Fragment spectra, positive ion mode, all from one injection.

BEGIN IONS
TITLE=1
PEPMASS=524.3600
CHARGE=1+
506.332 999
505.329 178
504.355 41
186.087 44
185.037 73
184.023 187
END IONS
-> Best ion formula, uncertain: C26H53NO7P+. The selected precursor is its M+2 isotope peak. It comes off at 471 s.

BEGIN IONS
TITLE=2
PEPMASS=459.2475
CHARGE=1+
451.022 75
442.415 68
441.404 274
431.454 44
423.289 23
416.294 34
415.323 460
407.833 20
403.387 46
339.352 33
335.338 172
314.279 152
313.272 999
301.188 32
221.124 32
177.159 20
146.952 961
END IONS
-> Tentatively the lipid LPA 18:1 (C21H41O7P, [M+Na]+). It comes off at 464 s.

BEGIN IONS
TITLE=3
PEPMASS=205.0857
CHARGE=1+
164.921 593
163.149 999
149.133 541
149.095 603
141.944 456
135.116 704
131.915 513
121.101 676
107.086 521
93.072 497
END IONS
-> Best ion formula, uncertain: C12H13O3+. This scan alone may not settle the call. It comes off at 447 s.

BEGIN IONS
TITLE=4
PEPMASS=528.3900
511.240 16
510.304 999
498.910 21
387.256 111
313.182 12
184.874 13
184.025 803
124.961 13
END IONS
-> Best ion formula, uncertain: C29H54NO7+. This scan alone may not settle the call. Much of the strong signal is not assigned to this ion. It comes off at 455 s.

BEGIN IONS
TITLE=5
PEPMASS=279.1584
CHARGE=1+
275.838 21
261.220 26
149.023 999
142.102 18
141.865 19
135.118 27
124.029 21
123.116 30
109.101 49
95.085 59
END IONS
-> Tentatively Dibutyl phthalate, CCCCOC(=O)c1ccccc1C(=O)OCCCC or a related isomer (C16H22O4, [M+H]+). Estimated probability 0.52. It comes off at 467 s.
Structure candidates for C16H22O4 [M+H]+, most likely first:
- Dibutyl phthalate, CCCCOC(=O)c1ccccc1C(=O)OCCCC, p=0.52
- Diisobutyl phthalate, CC(C)COC(=O)c1ccccc1C(=O)OCC(C)C, p=0.07
- MEHP, CCCCC(CC)COC(=O)c1ccccc1C(=O)O, p=0.05
- something else, p=0.36
Annotated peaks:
- 95.085 C7H11+
- 109.101 C8H13+
- 149.023 C8H5O3+

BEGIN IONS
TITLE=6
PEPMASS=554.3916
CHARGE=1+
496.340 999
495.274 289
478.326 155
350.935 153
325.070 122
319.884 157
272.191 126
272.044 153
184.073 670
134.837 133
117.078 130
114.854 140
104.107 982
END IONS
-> Best ion formula, uncertain: C26H57N3O7P+. Estimated probability 0.72. It comes off at 454 s.
Annotated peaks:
- 104.107 C5H14NO+
- 184.073 C5H15NO4P+
- 496.340 C24H51NO7P+

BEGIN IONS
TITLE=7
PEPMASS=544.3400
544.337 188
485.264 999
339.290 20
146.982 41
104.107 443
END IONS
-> Probably LPC 20:4, C28H50NO7P, as [M+H]+. Estimated probability 0.87. It comes off at 471 s.
Annotated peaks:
- 104.107 C5H14NO+
- 485.264 C25H42O7P+
- 544.337 C28H51NO7P+ (precursor)

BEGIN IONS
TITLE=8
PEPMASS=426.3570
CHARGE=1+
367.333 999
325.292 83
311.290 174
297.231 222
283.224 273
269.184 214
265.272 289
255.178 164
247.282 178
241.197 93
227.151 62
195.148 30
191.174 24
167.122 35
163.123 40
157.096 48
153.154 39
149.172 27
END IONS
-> Best ion formula, uncertain: C25H48NO4+. This scan alone may not settle the call. It comes off at 453 s.

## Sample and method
Sample origin: Homo sapiens
Instrument: LTQ Velos ETD
This injection: method: LC-MS/MS lipidomics, positive mode; material: blood plasma; clinical group: undiagnosed disease network participant (proband or relative)
Dataset: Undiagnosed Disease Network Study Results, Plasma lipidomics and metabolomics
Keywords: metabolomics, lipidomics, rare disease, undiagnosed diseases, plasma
